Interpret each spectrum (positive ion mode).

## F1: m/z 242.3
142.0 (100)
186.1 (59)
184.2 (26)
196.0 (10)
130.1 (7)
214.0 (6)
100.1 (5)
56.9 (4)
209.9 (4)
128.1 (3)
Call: Best ion formula, uncertain: C16H36N+. Eluted at 27.4 min.

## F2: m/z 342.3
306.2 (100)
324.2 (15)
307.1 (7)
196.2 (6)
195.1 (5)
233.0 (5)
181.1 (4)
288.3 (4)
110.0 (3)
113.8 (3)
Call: Best ion formula, uncertain: C19H36NO4+. This scan alone may not settle the call. Eluted at 27.4 min.

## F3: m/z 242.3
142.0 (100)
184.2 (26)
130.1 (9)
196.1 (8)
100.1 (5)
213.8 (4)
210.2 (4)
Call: Best ion formula, uncertain: C16H36N+. Eluted at 27.5 min.

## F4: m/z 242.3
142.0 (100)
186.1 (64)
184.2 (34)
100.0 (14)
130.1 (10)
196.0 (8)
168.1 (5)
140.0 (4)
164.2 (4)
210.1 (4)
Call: Best ion formula, uncertain: C16H36N+. Eluted at 27.7 min.

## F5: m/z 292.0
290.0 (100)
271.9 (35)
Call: Reads as inorganic or metal-containing ion. Eluted at 27.8 min.

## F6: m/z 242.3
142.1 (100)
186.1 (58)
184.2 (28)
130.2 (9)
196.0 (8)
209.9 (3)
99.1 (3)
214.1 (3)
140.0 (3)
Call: Best ion formula, uncertain: C16H36N+. Eluted at 27.9 min.

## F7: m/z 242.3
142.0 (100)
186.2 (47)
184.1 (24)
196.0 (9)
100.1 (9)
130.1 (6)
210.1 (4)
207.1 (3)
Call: Best ion formula, uncertain: C16H36N+. Eluted at 28.0 min.

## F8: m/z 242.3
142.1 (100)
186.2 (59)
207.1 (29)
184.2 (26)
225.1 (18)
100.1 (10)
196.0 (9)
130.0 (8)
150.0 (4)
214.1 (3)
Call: Best ion formula, uncertain: C16H36N+. Eluted at 28.2 min.

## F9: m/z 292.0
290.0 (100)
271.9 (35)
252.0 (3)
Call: Reads as inorganic or metal-containing ion. This scan alone may not settle the call. Eluted at 28.2 min.

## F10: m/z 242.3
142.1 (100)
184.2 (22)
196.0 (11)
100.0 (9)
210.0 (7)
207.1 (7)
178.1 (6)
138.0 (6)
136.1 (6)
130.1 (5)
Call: Best ion formula, uncertain: C16H36N+. Eluted at 28.3 min.

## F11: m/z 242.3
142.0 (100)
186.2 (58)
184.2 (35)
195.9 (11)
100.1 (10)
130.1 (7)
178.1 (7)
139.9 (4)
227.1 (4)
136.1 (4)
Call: Best ion formula, uncertain: C16H36N+. Eluted at 28.4 min.

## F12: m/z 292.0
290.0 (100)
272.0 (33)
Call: Reads as inorganic or metal-containing ion. This scan alone may not settle the call. Eluted at 28.5 min.

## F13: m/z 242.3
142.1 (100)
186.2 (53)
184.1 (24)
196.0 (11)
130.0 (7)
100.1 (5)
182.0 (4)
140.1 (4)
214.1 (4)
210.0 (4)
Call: Best ion formula, uncertain: C16H36N+. Eluted at 28.5 min.

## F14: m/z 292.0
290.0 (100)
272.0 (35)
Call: Reads as inorganic or metal-containing ion. Eluted at 28.6 min.

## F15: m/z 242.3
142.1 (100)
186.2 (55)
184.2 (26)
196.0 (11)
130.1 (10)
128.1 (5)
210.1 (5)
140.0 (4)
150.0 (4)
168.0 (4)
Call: Best ion formula, uncertain: C16H36N+. Eluted at 28.6 min.

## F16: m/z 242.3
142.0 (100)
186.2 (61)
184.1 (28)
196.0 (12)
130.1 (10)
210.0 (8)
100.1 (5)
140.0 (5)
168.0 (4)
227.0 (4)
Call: Best ion formula, uncertain: C16H36N+. Eluted at 28.8 min.

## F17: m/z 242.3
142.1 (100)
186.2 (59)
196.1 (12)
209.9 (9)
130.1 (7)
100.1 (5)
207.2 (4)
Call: Best ion formula, uncertain: C16H36N+. Eluted at 28.9 min.

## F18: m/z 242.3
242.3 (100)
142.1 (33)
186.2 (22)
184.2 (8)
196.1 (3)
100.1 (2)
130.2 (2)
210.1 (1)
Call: Best ion formula, uncertain: C16H36N+. Eluted at 29.0 min.

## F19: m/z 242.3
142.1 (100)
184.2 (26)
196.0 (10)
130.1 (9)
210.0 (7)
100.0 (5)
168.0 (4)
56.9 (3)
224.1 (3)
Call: Best ion formula, uncertain: C16H36N+. Eluted at 29.1 min.

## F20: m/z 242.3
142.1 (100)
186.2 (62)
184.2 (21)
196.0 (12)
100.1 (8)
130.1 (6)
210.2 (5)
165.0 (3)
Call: Best ion formula, uncertain: C16H36N+. Eluted at 29.4 min.

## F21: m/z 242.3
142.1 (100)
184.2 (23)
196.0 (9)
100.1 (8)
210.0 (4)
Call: Best ion formula, uncertain: C16H36N+. Eluted at 29.5 min.

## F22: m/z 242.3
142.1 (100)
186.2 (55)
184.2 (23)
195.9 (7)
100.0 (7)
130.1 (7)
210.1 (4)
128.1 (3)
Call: Best ion formula, uncertain: C16H36N+. Eluted at 29.6 min.

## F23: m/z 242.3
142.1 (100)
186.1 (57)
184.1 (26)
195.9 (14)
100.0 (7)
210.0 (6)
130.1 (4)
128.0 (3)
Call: Best ion formula, uncertain: C16H36N+. Eluted at 29.7 min.

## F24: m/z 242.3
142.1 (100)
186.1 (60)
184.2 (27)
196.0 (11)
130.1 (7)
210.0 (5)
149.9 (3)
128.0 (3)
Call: Best ion formula, uncertain: C16H36N+. Eluted at 29.8 min.

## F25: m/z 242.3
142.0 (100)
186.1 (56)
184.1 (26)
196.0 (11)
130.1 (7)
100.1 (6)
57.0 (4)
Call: Best ion formula, uncertain: C16H36N+. Eluted at 29.9 min.

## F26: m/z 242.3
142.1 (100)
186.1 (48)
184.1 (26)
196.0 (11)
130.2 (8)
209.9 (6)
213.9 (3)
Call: Best ion formula, uncertain: C16H36N+. This scan alone may not settle the call. Eluted at 30.0 min.

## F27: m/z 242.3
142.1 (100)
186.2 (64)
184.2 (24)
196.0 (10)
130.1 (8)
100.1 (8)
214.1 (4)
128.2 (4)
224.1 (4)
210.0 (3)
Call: Best ion formula, uncertain: C16H36N+. Eluted at 30.1 min.

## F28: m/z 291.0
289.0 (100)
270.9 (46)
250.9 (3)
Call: Reads as inorganic or metal-containing ion. Eluted at 30.2 min.

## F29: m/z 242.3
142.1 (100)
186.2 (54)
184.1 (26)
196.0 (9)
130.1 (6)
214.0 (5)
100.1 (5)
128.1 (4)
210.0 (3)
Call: Best ion formula, uncertain: C16H36N+. Eluted at 30.2 min.

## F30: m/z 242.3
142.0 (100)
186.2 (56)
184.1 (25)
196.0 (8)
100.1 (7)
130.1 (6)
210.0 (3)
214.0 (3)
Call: Best ion formula, uncertain: C16H36N+. Eluted at 30.5 min.

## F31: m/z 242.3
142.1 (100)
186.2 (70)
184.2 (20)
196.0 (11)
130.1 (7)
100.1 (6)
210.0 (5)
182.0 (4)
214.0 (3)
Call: Best ion formula, uncertain: C16H36N+. Eluted at 30.6 min.

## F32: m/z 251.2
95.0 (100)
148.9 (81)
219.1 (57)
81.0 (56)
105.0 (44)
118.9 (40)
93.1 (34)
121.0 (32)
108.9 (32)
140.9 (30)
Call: Best ion formula, uncertain: C16H27O2+. This spectrum alone may not be enough to confirm it. Eluted at 30.7 min.

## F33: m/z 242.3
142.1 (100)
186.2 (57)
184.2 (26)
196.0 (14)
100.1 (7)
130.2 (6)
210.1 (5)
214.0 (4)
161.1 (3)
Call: Best ion formula, uncertain: C16H36N+. Eluted at 30.7 min.

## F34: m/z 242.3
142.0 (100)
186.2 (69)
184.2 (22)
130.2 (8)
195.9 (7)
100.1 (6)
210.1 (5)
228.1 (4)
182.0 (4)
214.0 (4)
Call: Best ion formula, uncertain: C16H36N+. Eluted at 30.8 min.

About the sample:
Source given for the study: grassland soil
Mass spectrometer: Orbitrap Fusion
Preparation in this study: Soil extracted with water; analysed by LC-MS on an Orbitrap Fusion.
Study design: Water extract of grassland soil from a prairie biological station was analysed by LC-MS as a tutorial dataset.
Material: soil
Method: Orbitrap Fusion
Extract: water
Setting: prairie grassland
Project: Konza Prairie soil LCMS analysis
